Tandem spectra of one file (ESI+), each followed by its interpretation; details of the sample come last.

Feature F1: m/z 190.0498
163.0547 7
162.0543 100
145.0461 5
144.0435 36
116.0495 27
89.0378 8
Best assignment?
[M+H]+ of C10H7NO3, probably Kynurenic acid, O=C(O)c1cc(=O)c2ccccc2[nH]1. Class: Quinolines and derivatives. (p = 0.79). Retention time: 82 s.
Structure candidates for C10H7NO3 [M+H]+, most likely first: Kynurenic acid, O=C(O)c1cc(=O)c2ccccc2[nH]1 (0.79); 8-hydroxy-2-quinolinecarboxylic acid, O=C(O)c1ccc2cccc(O)c2n1 (0.05); something else (0.16)
Peak assignments: 162.0543 C9H8NO2+; 144.0435 C9H6NO+; 116.0495 C8H6N+; 89.0378 C7H5+

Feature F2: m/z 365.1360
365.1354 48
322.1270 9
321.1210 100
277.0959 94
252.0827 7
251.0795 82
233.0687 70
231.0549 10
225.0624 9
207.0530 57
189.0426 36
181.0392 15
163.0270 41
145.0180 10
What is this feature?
Likely metal adduct ion. (p = 0.57). Retention time: 132 s.

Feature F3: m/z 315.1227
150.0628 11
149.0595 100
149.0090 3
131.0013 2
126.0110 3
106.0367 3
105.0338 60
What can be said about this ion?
[M+H]+ of C18H18O5, probably Diethylene glycol dibenzoate, O=C(OCCOCCOC(=O)c1ccccc1)c1ccccc1. (p = 0.84). Retention time: 137 s.
Structure candidates for C18H18O5 [M+H]+, most likely first: Diethylene glycol dibenzoate, O=C(OCCOCCOC(=O)c1ccccc1)c1ccccc1 (0.84); something else (0.16)
Peak assignments: 149.0595 C9H9O2+; 105.0338 C7H5O+ benzoyl

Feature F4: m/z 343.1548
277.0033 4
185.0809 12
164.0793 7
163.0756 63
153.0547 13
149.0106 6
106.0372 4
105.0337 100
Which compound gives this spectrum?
Likely Di(propylene glycol) dibenzoate, CC(COCC(C)OC(=O)c1ccccc1)OC(=O)c1ccccc1 or a close isomer (C20H22O5, [M+H]+). Class: Benzene and substituted derivatives. (p = 0.81). Retention time: 146 s.
Structure candidates for C20H22O5 [M+H]+, most likely first: Di(propylene glycol) dibenzoate, CC(COCC(C)OC(=O)c1ccccc1)OC(=O)c1ccccc1 (0.33); 2-(2-benzoyloxypropoxy)propyl benzoate, CC(COC(=O)c1ccccc1)OCC(C)OC(=O)c1ccccc1 (0.11); 3-(3-benzoyloxypropoxy)propyl benzoate, O=C(OCCCOCCCOC(=O)c1ccccc1)c1ccccc1 (0.10); 2-(1-benzoyloxypropan-2-yloxy)propyl benzoate, CC(COC(=O)c1ccccc1)OC(C)COC(=O)c1ccccc1 (0.09); something else (0.37)
Peak assignments: 185.0809 C9H13O4+; 163.0756 C10H11O2+; 153.0547 C8H9O3+; 105.0337 C7H5O+

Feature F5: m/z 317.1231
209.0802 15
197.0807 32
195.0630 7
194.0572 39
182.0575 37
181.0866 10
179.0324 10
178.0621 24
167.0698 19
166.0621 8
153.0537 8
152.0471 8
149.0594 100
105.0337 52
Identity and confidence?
Ion C14H21O8+, likely [M+H]+ of C14H20O8; structure open. This scan alone may not settle the call. (p = 0.78). Retention time: 152 s.
Peak assignments: 209.0802 C11H13O4+; 197.0807 C10H13O4+; 194.0572 C10H10O4+•; 182.0575 C9H10O4+•; 181.0866 C10H13O3+; 178.0621 C10H10O3+•; 167.0698 C9H11O3+; 153.0537 C8H9O3+; 149.0594 C9H9O2+; 105.0337 C7H5O+

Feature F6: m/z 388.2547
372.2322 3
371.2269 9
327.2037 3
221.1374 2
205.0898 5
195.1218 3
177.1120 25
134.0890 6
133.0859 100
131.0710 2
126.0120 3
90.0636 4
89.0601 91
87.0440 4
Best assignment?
[M+NH4]+ of C16H34O9, probably Octaethylene glycol, OCCOCCOCCOCCOCCOCCOCCOCCO. Class: Organooxygen compounds. (p = 0.90). Retention time: 170 s.
Structure candidates for C16H34O9 [M+NH4]+, most likely first: Octaethylene glycol, OCCOCCOCCOCCOCCOCCOCCOCCO (0.90); something else (0.10)
Peak assignments: 371.2269 C16H35O9+; 177.1120 C8H17O4+; 133.0859 C6H13O3+; 89.0601 C4H9O2+; 87.0440 C4H7O2+

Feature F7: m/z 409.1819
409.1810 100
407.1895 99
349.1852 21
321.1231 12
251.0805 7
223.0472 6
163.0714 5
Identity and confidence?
Ion formula probably C16H34KO9+. This ion alone may not settle the call. Retention time: 171 s.

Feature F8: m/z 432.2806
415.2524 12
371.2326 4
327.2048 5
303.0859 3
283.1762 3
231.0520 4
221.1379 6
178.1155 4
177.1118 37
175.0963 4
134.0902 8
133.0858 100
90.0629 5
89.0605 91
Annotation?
[M+NH4]+ of C18H38O10, probably Nonaethylene glycol, OCCOCCOCCOCCOCCOCCOCCOCCOCCO. Class: Organooxygen compounds. (p = 0.87). Retention time: 179 s.
Structure candidates for C18H38O10 [M+NH4]+, most likely first: Nonaethylene glycol, OCCOCCOCCOCCOCCOCCOCCOCCOCCO (0.87); something else (0.13)
Peak assignments: 415.2524 C18H39O10+; 221.1379 C10H21O5+; 177.1118 C8H17O4+; 133.0858 C6H13O3+; 89.0605 C4H9O2+

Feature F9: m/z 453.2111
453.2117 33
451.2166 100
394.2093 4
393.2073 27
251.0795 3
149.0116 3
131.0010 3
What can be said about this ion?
Ion formula probably C18H38KO10+. This ion alone may not settle the call. Much of the strong signal is not assigned to this ion. Retention time: 181 s.

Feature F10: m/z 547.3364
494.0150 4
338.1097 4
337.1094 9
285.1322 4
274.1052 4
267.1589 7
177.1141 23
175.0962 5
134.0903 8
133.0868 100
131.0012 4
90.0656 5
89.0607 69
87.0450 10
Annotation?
[M+H]+ of C24H50O13, probably dodecaethylene glycol, OCCOCCOCCOCCOCCOCCOCCOCCOCCOCCOCCOCCO. Class: Organooxygen compounds. (p = 0.81). Retention time: 199 s.
Structure candidates for C24H50O13 [M+H]+, most likely first: dodecaethylene glycol, OCCOCCOCCOCCOCCOCCOCCOCCOCCOCCOCCOCCO (0.81); something else (0.19)
Peak assignments: 267.1589 C15H23O4+; 175.0962 C8H15O4+; 133.0868 C6H13O3+; 89.0607 C4H9O2+; 87.0450 C4H7O2+

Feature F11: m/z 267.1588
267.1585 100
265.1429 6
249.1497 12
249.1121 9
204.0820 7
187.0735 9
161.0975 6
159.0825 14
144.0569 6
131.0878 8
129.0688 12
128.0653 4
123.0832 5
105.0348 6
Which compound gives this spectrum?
Ion formula probably C15H23O4+. This scan alone may not settle the call. Retention time: 201 s.

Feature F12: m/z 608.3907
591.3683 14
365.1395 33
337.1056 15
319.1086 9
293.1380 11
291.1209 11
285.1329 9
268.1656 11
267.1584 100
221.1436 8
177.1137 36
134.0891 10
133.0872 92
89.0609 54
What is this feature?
Composition C26H58NO14+; not identified further. Retention time: 205 s.

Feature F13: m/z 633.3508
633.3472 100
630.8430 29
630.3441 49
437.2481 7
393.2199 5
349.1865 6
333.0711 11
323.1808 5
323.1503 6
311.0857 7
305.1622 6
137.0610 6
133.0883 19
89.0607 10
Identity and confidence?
Fragments with one fitting formula: 89.0607 C4H9O2+. No formula scored well. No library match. Retention time: 233 s.

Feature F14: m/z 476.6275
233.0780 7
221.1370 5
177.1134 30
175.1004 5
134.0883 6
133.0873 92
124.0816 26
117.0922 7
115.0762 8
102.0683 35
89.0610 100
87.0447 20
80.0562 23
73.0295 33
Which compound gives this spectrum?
Fragments with one fitting formula: 115.0762 C6H11O2+, 87.0447 C4H7O2+. No formula scored well. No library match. Retention time: 256 s.

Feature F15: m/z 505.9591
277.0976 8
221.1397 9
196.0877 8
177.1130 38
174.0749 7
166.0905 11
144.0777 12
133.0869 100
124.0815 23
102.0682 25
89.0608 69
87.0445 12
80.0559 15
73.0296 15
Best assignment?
Fragments with one fitting formula: 133.0869 C6H13O3+, 87.0445 C4H7O2+. No formula scored well. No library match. Retention time: 258 s.

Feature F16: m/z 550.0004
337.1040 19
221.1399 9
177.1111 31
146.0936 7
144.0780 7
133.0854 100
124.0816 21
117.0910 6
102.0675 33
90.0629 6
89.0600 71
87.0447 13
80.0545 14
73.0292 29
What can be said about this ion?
Fragments with one fitting formula: 89.0600 C4H9O2+, 87.0447 C4H7O2+, 73.0292 C3H5O2+. No formula scored well. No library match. Retention time: 264 s.

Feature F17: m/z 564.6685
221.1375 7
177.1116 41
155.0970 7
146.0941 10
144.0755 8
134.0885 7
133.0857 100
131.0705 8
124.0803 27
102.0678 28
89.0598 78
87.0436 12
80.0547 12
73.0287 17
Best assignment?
Fragments with one fitting formula: 89.0598 C4H9O2+, 87.0436 C4H7O2+, 73.0287 C3H5O2+. No formula scored well. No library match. Retention time: 264 s.

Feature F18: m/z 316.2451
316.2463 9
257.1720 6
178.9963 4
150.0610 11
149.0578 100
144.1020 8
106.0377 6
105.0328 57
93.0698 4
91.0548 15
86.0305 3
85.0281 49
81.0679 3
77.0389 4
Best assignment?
Fragments with one fitting formula: 91.0548 C7H7+, 85.0281 C4H5O2+. No formula scored well. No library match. Retention time: 290 s.

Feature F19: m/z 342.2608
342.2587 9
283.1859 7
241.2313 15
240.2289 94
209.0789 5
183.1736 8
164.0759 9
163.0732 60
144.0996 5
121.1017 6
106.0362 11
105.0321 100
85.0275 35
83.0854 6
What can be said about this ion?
Fragments with one fitting formula: 121.1017 C9H13+, 83.0854 C6H11+. No formula scored well. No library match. Retention time: 310 s.

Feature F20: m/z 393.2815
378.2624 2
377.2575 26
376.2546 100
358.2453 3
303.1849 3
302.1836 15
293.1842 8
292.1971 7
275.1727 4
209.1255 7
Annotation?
Neutral losses: NH3 to 376.2546. No formula scored well. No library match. Retention time: 334 s.

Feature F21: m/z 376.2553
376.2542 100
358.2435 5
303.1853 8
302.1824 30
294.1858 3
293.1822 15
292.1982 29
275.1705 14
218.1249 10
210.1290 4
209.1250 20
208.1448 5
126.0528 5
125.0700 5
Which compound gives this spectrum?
Neutral losses: H2O to 358.2435. No formula scored well. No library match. Retention time: 334 s.

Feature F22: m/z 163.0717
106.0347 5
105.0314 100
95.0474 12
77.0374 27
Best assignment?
No formula scored well. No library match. Retention time: 402 s.

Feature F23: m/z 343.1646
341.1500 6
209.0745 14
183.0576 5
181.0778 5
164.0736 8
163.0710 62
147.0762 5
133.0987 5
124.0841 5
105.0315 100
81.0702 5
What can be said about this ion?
Ion formula probably C19H23N2O4+. Much of the strong signal is not assigned to this ion. Retention time: 519 s.

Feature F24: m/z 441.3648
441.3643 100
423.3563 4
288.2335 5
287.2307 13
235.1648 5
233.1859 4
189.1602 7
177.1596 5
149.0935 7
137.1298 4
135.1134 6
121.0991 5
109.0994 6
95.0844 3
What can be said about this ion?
Neutral losses: H2O to 423.3563. No formula scored well. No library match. Retention time: 530 s.

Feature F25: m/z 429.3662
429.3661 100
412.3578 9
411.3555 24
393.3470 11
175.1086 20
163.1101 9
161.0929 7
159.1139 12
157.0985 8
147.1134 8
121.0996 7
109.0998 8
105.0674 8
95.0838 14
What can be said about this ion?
Neutral losses: H2O to 411.3555, 2 H2O to 393.3470. No formula scored well. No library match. Retention time: 559 s.

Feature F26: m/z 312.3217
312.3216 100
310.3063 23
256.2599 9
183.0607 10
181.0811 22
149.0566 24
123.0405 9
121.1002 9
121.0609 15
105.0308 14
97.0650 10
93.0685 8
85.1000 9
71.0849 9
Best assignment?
Neutral losses: C4H8 to 256.2599. Fragments with one fitting formula: 71.0849 C5H11+. No formula scored well. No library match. Retention time: 574 s.

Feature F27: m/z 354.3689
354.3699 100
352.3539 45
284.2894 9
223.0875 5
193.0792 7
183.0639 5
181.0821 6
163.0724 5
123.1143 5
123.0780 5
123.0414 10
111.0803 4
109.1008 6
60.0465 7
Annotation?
Fragments with one fitting formula: 109.1008 C8H13+. No formula scored well. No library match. Retention time: 602 s.

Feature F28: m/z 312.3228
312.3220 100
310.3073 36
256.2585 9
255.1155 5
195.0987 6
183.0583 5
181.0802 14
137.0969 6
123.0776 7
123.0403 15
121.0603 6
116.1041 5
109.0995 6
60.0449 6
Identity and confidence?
Fragments with one fitting formula: 60.0449 C2H6NO+. No formula scored well. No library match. Retention time: 605 s.

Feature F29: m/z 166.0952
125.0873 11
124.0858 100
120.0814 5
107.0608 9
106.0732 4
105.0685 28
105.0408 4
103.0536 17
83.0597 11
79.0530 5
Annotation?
Fragments with one fitting formula: 83.0597 C4H7N2+. No formula scored well. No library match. Retention time: 607 s.

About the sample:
Organism or sample type: Homo sapiens
Acquired on: maXis
Study design: Preterm infants born to mothers with or without a history of asthma were followed in the NICU. Stool (FS) and breast milk feed (BMS) samples were profiled by untargeted LC-MS/MS to compare metabolomes between maternal asthma and control groups over the first weeks of life.
Sample metadata: material: infant stool; clinical group: preterm infant; method: C18 RP-UHPLC, positive mode, Bruker maXis
Data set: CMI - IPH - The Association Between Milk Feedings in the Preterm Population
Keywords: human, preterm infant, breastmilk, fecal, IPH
